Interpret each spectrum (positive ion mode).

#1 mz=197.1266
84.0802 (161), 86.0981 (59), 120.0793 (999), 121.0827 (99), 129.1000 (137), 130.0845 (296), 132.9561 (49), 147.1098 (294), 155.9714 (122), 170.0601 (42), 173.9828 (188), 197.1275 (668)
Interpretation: Fragments with one fitting formula: 84.0802 C5H10N+. Often a marker: 84.0802 (lysine or pipecolate immonium); isomers are possible. Formula candidates: C10H17N2O2+, score 0.25. RT = 102 s

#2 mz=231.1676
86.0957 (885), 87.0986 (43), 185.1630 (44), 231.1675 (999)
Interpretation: Tentatively H-Ile-Val-OH, CCC(C)C(N)C(=O)NC(C(=O)O)C(C)C or a related isomer (C11H22N2O3, [M+H]+). (p = 0.51). RT = 108 s.
Possible structures for C11H22N2O3 [M+H]+ (probability): H-Ile-Val-OH, CCC(C)C(N)C(=O)NC(C(=O)O)C(C)C, p=51%; Leucylvaline, CC(C)CC(N)C(=O)NC(C(=O)O)C(C)C, p=6%; none of these, p=43%
Peaks: 86.0957 C5H12N+ (C6H11NO3 lost); 185.1630 C10H21N2O+ (CH2O2 lost); 231.1675 C11H23N2O3+ (precursor)

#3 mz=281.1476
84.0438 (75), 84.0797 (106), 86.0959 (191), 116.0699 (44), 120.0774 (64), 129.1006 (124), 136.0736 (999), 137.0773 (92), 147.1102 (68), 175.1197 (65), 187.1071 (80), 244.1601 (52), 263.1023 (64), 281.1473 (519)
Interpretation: [M+H]+ of C14H20N2O4; probably Tyrosyl-Valine, CC(C)C(NC(=O)C(N)Cc1ccc(O)cc1)C(=O)O or a near isomer. (p = 0.82). RT = 106 s.
Possible structures for C14H20N2O4 [M+H]+ (probability): Tyrosyl-Valine, CC(C)C(NC(=O)C(N)Cc1ccc(O)cc1)C(=O)O, p=82%; none of these, p=18%
Peaks: 84.0438 C4H6NO+ (C10H15NO3 lost); 84.0797 C5H10N+ (C9H11NO4 lost); 86.0959 C5H12N+ (C9H9NO4 lost); 116.0699 C5H10NO2+ (C9H11NO2 lost); 129.1006 C6H13N2O+ (C8H8O3 lost); 136.0736 C8H10NO+ (C6H11NO3 lost); 147.1102 C6H15N2O2+ (C8H6O2 lost); 175.1197 C11H15N2+ (C3H6O4 lost); 187.1071 C8H15N2O3+ (C6H6O lost); 281.1473 C14H21N2O4+ (precursor)

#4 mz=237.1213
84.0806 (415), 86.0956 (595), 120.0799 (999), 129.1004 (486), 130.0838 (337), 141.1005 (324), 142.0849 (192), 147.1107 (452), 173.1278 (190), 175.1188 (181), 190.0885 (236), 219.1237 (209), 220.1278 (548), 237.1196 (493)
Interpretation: Ion C12H17N2O3+, likely [M+H]+ of C12H16N2O3; structure open. Class: Carboxylic acids and derivatives. This scan alone may not settle the call. (p = 0.92). RT = 106 s.
Peaks: 84.0806 C5H10N+ (C7H7NO3 lost); 86.0956 C5H12N+ (C7H5NO3 lost); 120.0799 C8H10N+ (C4H7NO3 lost); 129.1004 C6H13N2O+ (C6H4O2 lost); 130.0838 C6H12NO2+ (C6H5NO lost); 141.1005 C7H13N2O+ (C5H4O2 lost); 142.0849 C7H12NO2+ (C5H5NO lost)

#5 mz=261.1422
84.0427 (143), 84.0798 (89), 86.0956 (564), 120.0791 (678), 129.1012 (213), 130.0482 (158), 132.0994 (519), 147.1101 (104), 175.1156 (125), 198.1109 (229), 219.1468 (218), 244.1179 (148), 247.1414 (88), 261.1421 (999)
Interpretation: Tentatively gamma-Glutamylleucine, CC(C)CC(NC(=O)CCC(N)C(=O)O)C(=O)O or a related isomer (C11H20N2O5, [M+H]+). (p = 0.51). RT = 115 s.
Possible structures for C11H20N2O5 [M+H]+ (probability): gamma-Glutamylleucine, CC(C)CC(NC(=O)CCC(N)C(=O)O)C(=O)O, p=51%; gamma-Glu-Ile, CCC(C)C(NC(=O)CCC(N)C(=O)O)C(=O)O, p=14%; none of these, p=35%
Peaks: 84.0427 C4H6NO+ (C7H15NO4 lost); 84.0798 C5H10N+ (C6H11NO5 lost); 86.0956 C5H12N+ (C6H9NO5 lost); 120.0791 C8H10N+ (C3H11NO5 lost); 129.1012 C6H13N2O+ (C5H8O4 lost); 130.0482 C5H8NO3+ (C6H13NO2 lost); 132.0994 C6H14NO2+ (C5H7NO3 lost); 147.1101 C6H15N2O2+ (C5H6O3 lost); 198.1109 C10H16NO3+ (CH5NO2 lost); 244.1179 C11H18NO5+ (NH3 lost); 261.1421 C11H21N2O5+ (precursor)

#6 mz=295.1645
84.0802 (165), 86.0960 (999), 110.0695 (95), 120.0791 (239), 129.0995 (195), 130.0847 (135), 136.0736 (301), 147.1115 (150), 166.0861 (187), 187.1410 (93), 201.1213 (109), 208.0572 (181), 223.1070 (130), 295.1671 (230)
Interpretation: [M+H]+ of C15H22N2O4; probably H-Leu-Tyr-OH, CC(C)CC(N)C(=O)NC(Cc1ccc(O)cc1)C(=O)O or a near isomer. (p = 0.77). RT = 121 s.
Possible structures for C15H22N2O4 [M+H]+ (probability): H-Leu-Tyr-OH, CC(C)CC(N)C(=O)NC(Cc1ccc(O)cc1)C(=O)O, p=32%; Ile-Tyr, CCC(C)C(N)C(=O)NC(Cc1ccc(O)cc1)C(=O)O, p=11%; none of these, p=57%
Peaks: 84.0802 C5H10N+; 86.0960 C5H12N+; 120.0791 C8H10N+ (C7H13NO4 lost); 129.0995 C6H13N2O+ (C9H10O3 lost); 130.0847 C6H12NO2+ (C9H11NO2 lost); 136.0736 C8H10NO+ (C7H13NO3 lost); 147.1115 C6H15N2O2+ (C9H8O2 lost); 166.0861 C9H12NO2+ (C6H11NO2 lost); 187.1410 C9H19N2O2+ (C6H4O2 lost); 201.1213 C9H17N2O3+ (C6H6O lost); 208.0572 C10H10NO4+ (C5H13N lost); 223.1070 C11H15N2O3+ (C4H8O lost)

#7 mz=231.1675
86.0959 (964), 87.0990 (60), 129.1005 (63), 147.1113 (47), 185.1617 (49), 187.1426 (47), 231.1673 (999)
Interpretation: Ion C11H23N2O3+, likely [M+H]+ of C11H22N2O3; structure open. (p = 0.99). RT = 107 s.
Possible structures for C11H22N2O3 [M+H]+ (probability): CCCCNCC(=O)NC(C(=O)O)C(C)C, p=6%; Leucylvaline, CC(C)CC(N)C(=O)NC(C(=O)O)C(C)C, p=4%; none of these, p=90%
Peaks: 86.0959 C5H12N+ (C6H11NO3 lost); 129.1005 C6H13N2O+ (C5H10O2 lost); 147.1113 C6H15N2O2+ (C5H8O lost); 185.1617 C10H21N2O+ (CH2O2 lost); 187.1426 C9H19N2O2+ (C2H4O lost); 231.1673 C11H23N2O3+ (precursor)

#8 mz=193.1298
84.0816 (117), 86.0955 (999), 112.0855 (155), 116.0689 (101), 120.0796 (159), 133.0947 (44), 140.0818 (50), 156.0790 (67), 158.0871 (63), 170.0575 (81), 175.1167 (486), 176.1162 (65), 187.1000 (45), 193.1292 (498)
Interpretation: Fragments with one fitting formula: 116.0689 C5H10NO2+, 86.0955 C5H12N+. Often a marker: 86.0955 (leucine or isoleucine immonium); isomers are possible. Formula candidates: C6H17N4O3+, score 0.44. RT = 102 s

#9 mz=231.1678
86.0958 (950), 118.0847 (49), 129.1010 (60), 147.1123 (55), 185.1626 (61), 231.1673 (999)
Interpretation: Ion C11H23N2O3+, likely [M+H]+ of C11H22N2O3; structure open. Class: Carboxylic acids and derivatives. (p = 0.99). RT = 109 s.
Possible structures for C11H22N2O3 [M+H]+ (probability): CCCCNCC(=O)NC(C(=O)O)C(C)C, p=6%; Leucylvaline, CC(C)CC(N)C(=O)NC(C(=O)O)C(C)C, p=4%; none of these, p=90%
Peaks: 86.0958 C5H12N+ (C6H11NO3 lost); 118.0847 C5H12NO2+ (C6H11NO lost); 129.1010 C6H13N2O+ (C5H10O2 lost); 147.1123 C6H15N2O2+ (C5H8O lost); 185.1626 C10H21N2O+ (CH2O2 lost); 231.1673 C11H23N2O3+ (precursor)

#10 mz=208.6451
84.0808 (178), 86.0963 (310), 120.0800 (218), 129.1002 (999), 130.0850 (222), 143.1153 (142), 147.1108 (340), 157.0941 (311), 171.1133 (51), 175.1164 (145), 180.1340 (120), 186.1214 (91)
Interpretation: Unknown. RT = 105 s

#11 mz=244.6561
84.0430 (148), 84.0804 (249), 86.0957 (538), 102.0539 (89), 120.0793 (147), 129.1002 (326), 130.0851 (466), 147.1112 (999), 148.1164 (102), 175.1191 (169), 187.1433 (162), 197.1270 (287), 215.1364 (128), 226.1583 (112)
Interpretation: No annotation. RT = 108 s

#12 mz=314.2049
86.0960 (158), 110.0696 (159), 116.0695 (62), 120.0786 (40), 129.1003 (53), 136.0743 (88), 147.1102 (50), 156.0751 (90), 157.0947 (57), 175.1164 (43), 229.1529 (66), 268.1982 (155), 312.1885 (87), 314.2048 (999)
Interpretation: Losses from the precursor: CH2O2 to 268.1982. Formula candidates: C15H28N3O4+, score 0.72. The first would be C15H27N3O4 as [M+H]+. Assuming C15H28N3O4+: fragments: 268.1982 C14H26N3O2+, 229.1529 C11H21N2O3+, 157.0947 C7H13N2O2+, 156.0751 C6H10N3O2+, 147.1102 C6H15N2O2+, 136.0743 C8H10NO+, 129.1003 C6H13N2O+, 120.0786 C8H10N+, 116.0695 C5H10NO2+, 110.0696 C5H8N3+, 86.0960 C5H12N+. RT = 117 s

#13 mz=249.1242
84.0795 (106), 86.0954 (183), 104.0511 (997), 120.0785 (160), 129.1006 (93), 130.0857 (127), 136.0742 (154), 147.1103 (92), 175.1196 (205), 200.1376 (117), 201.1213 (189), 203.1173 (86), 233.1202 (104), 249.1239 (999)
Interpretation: Tentatively met-val, CSCCC(N)C(=O)NC(C(=O)O)C(C)C or a related isomer (C10H20N2O3S, [M+H]+). (p = 0.53). RT = 105 s.
Possible structures for C10H20N2O3S [M+H]+ (probability): met-val, CSCCC(N)C(=O)NC(C(=O)O)C(C)C, p=53%; none of these, p=47%
Peaks: 84.0795 C5H10N+ (C5H11NO3S lost); 86.0954 C5H12N+ (C5H9NO3S lost); 104.0511 C4H10NS+ (C6H11NO3 lost); 120.0785 C8H10N+ (C2H11NO3S lost); 129.1006 C6H13N2O+ (C4H8O2S lost); 130.0857 C6H12NO2+ (C4H9NOS lost); 136.0742 C8H10NO+ (C2H11NO2S lost); 147.1103 C6H15N2O2+ (C4H6OS lost); 201.1213 C9H17N2O3+ (CH4S lost); 203.1173 C9H19N2OS+ (CH2O2 lost); 249.1239 C10H21N2O3S+ (precursor)

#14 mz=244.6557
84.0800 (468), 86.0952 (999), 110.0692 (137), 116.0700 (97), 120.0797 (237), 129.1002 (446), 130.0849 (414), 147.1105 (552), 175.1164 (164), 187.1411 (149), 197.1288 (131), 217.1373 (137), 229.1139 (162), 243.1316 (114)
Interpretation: No annotation. RT = 110 s

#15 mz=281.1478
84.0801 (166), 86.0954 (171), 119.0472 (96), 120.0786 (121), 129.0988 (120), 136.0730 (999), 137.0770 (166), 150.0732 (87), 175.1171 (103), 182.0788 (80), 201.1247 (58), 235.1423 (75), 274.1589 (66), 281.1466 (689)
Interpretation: [M+H]+ of C14H20N2O4; probably Tyrosyl-Valine, CC(C)C(NC(=O)C(N)Cc1ccc(O)cc1)C(=O)O or a near isomer. (p = 0.82). RT = 103 s.
Possible structures for C14H20N2O4 [M+H]+ (probability): Tyrosyl-Valine, CC(C)C(NC(=O)C(N)Cc1ccc(O)cc1)C(=O)O, p=82%; none of these, p=18%
Peaks: 84.0801 C5H10N+ (C9H11NO4 lost); 86.0954 C5H12N+ (C9H9NO4 lost); 119.0472 C8H7O+ (C6H14N2O3 lost); 120.0786 C8H10N+ (C6H11NO4 lost); 136.0730 C8H10NO+ (C6H11NO3 lost); 150.0732 C5H12NO4+ (C9H9N lost); 182.0788 C9H12NO3+ (C5H9NO lost); 235.1423 C13H19N2O2+ (CH2O2 lost); 281.1466 C14H21N2O4+ (precursor)

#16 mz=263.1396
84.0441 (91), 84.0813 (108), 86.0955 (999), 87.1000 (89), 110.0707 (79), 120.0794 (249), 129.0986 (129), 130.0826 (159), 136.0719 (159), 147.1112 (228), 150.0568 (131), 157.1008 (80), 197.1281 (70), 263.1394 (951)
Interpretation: Ion formula probably C11H23N2O3S+. (p = 0.51). RT = 121 s.
Possible structures for C11H22N2O3S [M+H]+ (probability): Leu-met, CSCCC(NC(=O)C(N)CC(C)C)C(=O)O, p=9%; H-Ile-Met-OH, CCC(C)C(N)C(=O)NC(CCSC)C(=O)O, p=3%; none of these, p=88%
Peaks: 84.0441 C4H6NO+ (C7H17NO2S lost); 84.0813 C5H10N+ (C6H13NO3S lost); 86.0955 C5H12N+ (C6H11NO3S lost); 120.0794 C8H10N+ (C3H13NO3S lost); 147.1112 C6H15N2O2+ (C5H8OS lost); 150.0568 C5H12NO2S+ (C6H11NO lost); 197.1281 C10H17N2O2+ (CH6OS lost); 263.1394 C11H23N2O3S+ (precursor)

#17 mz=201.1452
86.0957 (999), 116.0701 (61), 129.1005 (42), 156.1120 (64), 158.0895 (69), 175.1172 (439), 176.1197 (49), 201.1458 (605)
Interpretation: No annotation. RT = 111 s

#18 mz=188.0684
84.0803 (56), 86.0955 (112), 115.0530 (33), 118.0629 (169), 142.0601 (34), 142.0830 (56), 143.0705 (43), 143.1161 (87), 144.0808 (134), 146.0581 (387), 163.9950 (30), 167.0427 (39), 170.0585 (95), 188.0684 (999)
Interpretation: Ion formula probably C11H10NO2+. May be an in-source fragment. (p = 0.84). RT = 114 s.
Peaks: 115.0530 C9H7+ (C2H3NO2 lost); 118.0629 C8H8N+ (C3H2O2 lost); 144.0808 C10H10N+ (CO2 lost); 146.0581 C9H8NO+ (C2H2O lost); 170.0585 C11H8NO+ (H2O lost); 188.0684 C11H10NO2+ (precursor)

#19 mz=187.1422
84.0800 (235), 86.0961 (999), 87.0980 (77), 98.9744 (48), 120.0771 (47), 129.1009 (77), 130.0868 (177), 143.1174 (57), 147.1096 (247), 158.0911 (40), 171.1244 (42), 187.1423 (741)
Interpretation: Ion C9H19N2O2+, likely [M+H]+ of C9H18N2O2; structure open. This scan alone may not settle the call. (p = 0.75). RT = 104 s.
Peaks: 84.0800 C5H10N+ (C4H9NO2 lost); 86.0961 C5H12N+ (C4H7NO2 lost); 129.1009 C6H13N2O+ (C3H6O lost); 143.1174 C7H15N2O+ (C2H4O lost); 187.1423 C9H19N2O2+ (precursor)

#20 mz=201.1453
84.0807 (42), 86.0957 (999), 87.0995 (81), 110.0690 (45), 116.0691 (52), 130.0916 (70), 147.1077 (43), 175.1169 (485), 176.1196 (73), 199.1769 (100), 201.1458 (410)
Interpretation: Not annotated. RT = 107 s

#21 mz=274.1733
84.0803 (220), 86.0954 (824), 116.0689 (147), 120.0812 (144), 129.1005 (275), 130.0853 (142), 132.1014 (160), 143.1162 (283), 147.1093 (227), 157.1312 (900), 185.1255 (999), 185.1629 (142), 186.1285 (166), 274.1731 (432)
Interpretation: Ion C12H24N3O4+, likely [M+H]+ of C12H23N3O4; structure open. (p = 0.89). RT = 104 s.
Peaks: 84.0803 C5H10N+ (C7H14N2O4 lost); 86.0954 C5H12N+ (C7H12N2O4 lost); 116.0689 C5H10NO2+ (C7H14N2O2 lost); 120.0812 C8H10N+ (C4H14N2O4 lost); 129.1005 C6H13N2O+ (C6H11NO3 lost); 130.0853 C6H12NO2+ (C6H12N2O2 lost); 132.1014 C6H14NO2+ (C6H10N2O2 lost); 143.1162 C7H15N2O+ (C5H9NO3 lost); 157.1312 C8H17N2O+ (C4H7NO3 lost); 185.1255 C9H17N2O2+ (C3H7NO2 lost); 185.1629 C10H21N2O+ (C2H3NO3 lost)

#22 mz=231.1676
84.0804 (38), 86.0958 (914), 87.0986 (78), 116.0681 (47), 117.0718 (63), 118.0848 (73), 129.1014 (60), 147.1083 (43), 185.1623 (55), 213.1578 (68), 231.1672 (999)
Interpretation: Ion C11H23N2O3+, likely [M+H]+ of C11H22N2O3; structure open. (p = 0.97). RT = 115 s.
Possible structures for C11H22N2O3 [M+H]+ (probability): CCCCNCC(=O)NC(C(=O)O)C(C)C, p=30%; Leucylvaline, CC(C)CC(N)C(=O)NC(C(=O)O)C(C)C, p=12%; H-Ile-Val-OH, CCC(C)C(N)C(=O)NC(C(=O)O)C(C)C, p=7%; Valylleucine, CC(C)CC(NC(=O)C(N)C(C)C)C(=O)O, p=4%; none of these, p=47%
Peaks: 84.0804 C5H10N+ (C6H13NO3 lost); 86.0958 C5H12N+ (C6H11NO3 lost); 116.0681 C5H10NO2+ (C6H13NO lost); 118.0848 C5H12NO2+ (C6H11NO lost); 129.1014 C6H13N2O+ (C5H10O2 lost); 185.1623 C10H21N2O+ (CH2O2 lost); 213.1578 C11H21N2O2+ (H2O lost); 231.1672 C11H23N2O3+ (precursor)

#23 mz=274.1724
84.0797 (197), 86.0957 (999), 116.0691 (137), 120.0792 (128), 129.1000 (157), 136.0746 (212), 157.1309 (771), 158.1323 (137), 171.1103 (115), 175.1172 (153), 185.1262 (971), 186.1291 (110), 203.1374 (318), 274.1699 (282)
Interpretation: Ion C12H24N3O4+, likely [M+H]+ of C12H23N3O4; structure open. (p = 0.89). RT = 103 s.
Peaks: 84.0797 C5H10N+ (C7H14N2O4 lost); 86.0957 C5H12N+ (C7H12N2O4 lost); 116.0691 C5H10NO2+ (C7H14N2O2 lost); 120.0792 C8H10N+ (C4H14N2O4 lost); 129.1000 C6H13N2O+ (C6H11NO3 lost); 136.0746 C8H10NO+ (C4H14N2O3 lost); 157.1309 C8H17N2O+ (C4H7NO3 lost); 171.1103 C8H15N2O2+ (C4H9NO2 lost); 185.1262 C9H17N2O2+ (C3H7NO2 lost); 203.1374 C9H19N2O3+ (C3H5NO lost)

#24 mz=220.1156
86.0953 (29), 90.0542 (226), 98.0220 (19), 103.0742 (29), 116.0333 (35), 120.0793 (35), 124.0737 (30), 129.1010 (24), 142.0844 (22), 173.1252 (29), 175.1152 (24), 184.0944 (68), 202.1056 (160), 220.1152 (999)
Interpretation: [M+H]+ of C9H17NO5, probably pantothenic acid, CC(C)(CO)C(O)C(=O)NCCC(=O)O. (p = 0.90). RT = 105 s.
Possible structures for C9H17NO5 [M+H]+ (probability): pantothenic acid, CC(C)(CO)C(O)C(=O)NCCC(=O)O, p=90%; none of these, p=10%
Peaks: 86.0953 C5H12N+ (C4H6O5 lost); 90.0542 C3H8NO2+ (C6H10O3 lost); 98.0220 C4H4NO2+ (C5H14O3 lost); 103.0742 C5H11O2+ (C4H7NO3 lost); 116.0333 C4H6NO3+ (C5H12O2 lost); 120.0793 C8H10N+ (CH8O5 lost); 124.0737 C7H10NO+ (C2H8O4 lost); 142.0844 C7H12NO2+ (C2H6O3 lost); 184.0944 C9H14NO3+ (2 H2O lost); 202.1056 C9H16NO4+ (H2O lost); 220.1152 C9H18NO5+ (precursor)

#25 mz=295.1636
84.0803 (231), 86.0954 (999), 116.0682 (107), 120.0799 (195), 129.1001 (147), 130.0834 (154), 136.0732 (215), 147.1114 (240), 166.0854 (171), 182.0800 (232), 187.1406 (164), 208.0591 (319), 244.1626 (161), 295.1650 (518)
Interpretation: Ion C15H23N2O4+, likely [M+H]+ of C15H22N2O4; structure open. This scan alone may not settle the call. (p = 0.75). RT = 120 s.
Possible structures for C15H22N2O4 [M+H]+ (probability): H-Leu-Tyr-OH, CC(C)CC(N)C(=O)NC(Cc1ccc(O)cc1)C(=O)O, p=23%; H-Tyr-Leu-OH, CC(C)CC(NC(=O)C(N)Cc1ccc(O)cc1)C(=O)O, p=8%; H-Tyr-Ile-OH, CCC(C)C(NC(=O)C(N)Cc1ccc(O)cc1)C(=O)O, p=6%; none of these, p=63%
Peaks: 84.0803 C5H10N+; 86.0954 C5H12N+; 116.0682 C5H10NO2+ (C10H13NO2 lost); 120.0799 C8H10N+ (C7H13NO4 lost); 129.1001 C6H13N2O+ (C9H10O3 lost); 136.0732 C8H10NO+ (C7H13NO3 lost); 147.1114 C6H15N2O2+ (C9H8O2 lost); 166.0854 C9H12NO2+ (C6H11NO2 lost); 182.0800 C9H12NO3+ (C6H11NO lost); 187.1406 C9H19N2O2+ (C6H4O2 lost); 208.0591 C10H10NO4+ (C5H13N lost); 295.1650 C15H23N2O4+ (precursor)

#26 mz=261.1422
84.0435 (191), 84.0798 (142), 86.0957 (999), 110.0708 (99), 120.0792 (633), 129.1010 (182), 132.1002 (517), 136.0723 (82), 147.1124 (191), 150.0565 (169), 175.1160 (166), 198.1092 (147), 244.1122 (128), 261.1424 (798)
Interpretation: Tentatively gamma-Glutamylleucine, CC(C)CC(NC(=O)CCC(N)C(=O)O)C(=O)O or a related isomer (C11H20N2O5, [M+H]+). Class: Carboxylic acids and derivatives. (p = 0.64). RT = 119 s.
Possible structures for C11H20N2O5 [M+H]+ (probability): gamma-Glutamylleucine, CC(C)CC(NC(=O)CCC(N)C(=O)O)C(=O)O, p=46%; gamma-Glu-Ile, CCC(C)C(NC(=O)CCC(N)C(=O)O)C(=O)O, p=19%; 2-[[(4S)-4-amino-4-carboxybutanoyl]amino]hexanoic acid, CCCCC(NC(=O)CCC(N)C(=O)O)C(=O)O, p=6%; none of these, p=29%
Peaks: 84.0435 C4H6NO+ (C7H15NO4 lost); 84.0798 C5H10N+ (C6H11NO5 lost); 86.0957 C5H12N+ (C6H9NO5 lost); 120.0792 C8H10N+ (C3H11NO5 lost); 129.1010 C6H13N2O+ (C5H8O4 lost); 132.1002 C6H14NO2+ (C5H7NO3 lost); 147.1124 C6H15N2O2+ (C5H6O3 lost); 198.1092 C10H16NO3+ (CH5NO2 lost); 261.1424 C11H21N2O5+ (precursor)

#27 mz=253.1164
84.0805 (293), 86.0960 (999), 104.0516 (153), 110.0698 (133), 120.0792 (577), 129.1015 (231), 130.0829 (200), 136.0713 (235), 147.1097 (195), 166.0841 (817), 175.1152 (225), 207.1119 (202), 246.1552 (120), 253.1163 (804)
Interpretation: [M+H]+ of C12H16N2O4; probably Ser-phe, NC(CO)C(=O)NC(Cc1ccccc1)C(=O)O or a near isomer. (p = 0.72). RT = 109 s.
Possible structures for C12H16N2O4 [M+H]+ (probability): Ser-phe, NC(CO)C(=O)NC(Cc1ccccc1)C(=O)O, p=72%; none of these, p=28%
Peaks: 84.0805 C5H10N+ (C7H7NO4 lost); 86.0960 C5H12N+ (C7H5NO4 lost); 120.0792 C8H10N+ (C4H7NO4 lost); 129.1015 C6H13N2O+ (C6H4O3 lost); 166.0841 C9H12NO2+ (C3H5NO2 lost); 207.1119 C11H15N2O2+ (CH2O2 lost); 253.1163 C12H17N2O4+ (precursor)

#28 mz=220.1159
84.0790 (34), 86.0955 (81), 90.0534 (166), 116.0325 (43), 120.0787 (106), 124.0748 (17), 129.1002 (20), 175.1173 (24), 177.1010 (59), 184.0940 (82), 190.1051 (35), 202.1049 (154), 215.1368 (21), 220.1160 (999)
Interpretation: [M+H]+ of C9H17NO5, probably pantothenic acid, CC(C)(CO)C(O)C(=O)NCCC(=O)O. (p = 0.80). RT = 106 s.
Possible structures for C9H17NO5 [M+H]+ (probability): pantothenic acid, CC(C)(CO)C(O)C(=O)NCCC(=O)O, p=80%; CC(C)(CO)C(O)C(=O)OCCC(N)=O, p=5%; none of these, p=15%
Peaks: 84.0790 C5H10N+ (C4H8O5 lost); 86.0955 C5H12N+ (C4H6O5 lost); 90.0534 C3H8NO2+ (C6H10O3 lost); 116.0325 C4H6NO3+ (C5H12O2 lost); 120.0787 C8H10N+ (CH8O5 lost); 124.0748 C7H10NO+ (C2H8O4 lost); 184.0940 C9H14NO3+ (2 H2O lost); 190.1051 C8H16NO4+ (CH2O lost); 202.1049 C9H16NO4+ (H2O lost); 220.1160 C9H18NO5+ (precursor)

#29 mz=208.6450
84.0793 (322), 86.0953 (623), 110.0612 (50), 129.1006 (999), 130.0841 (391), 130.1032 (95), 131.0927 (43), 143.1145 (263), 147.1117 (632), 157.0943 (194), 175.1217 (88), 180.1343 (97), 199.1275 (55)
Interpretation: No confident match or formula. RT = 109 s

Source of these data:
Sample origin: Mus musculus
MS platform: maXis
Run details: health: obese only; treatment: high-fat diet; genotype: wild type; time: 6 months; material: feces; extract: ethanol-water (9:1); method: reverse phase C18, ESI positive, maXis Impact HD; strain: C57Bl/6; antibiotics: none
Data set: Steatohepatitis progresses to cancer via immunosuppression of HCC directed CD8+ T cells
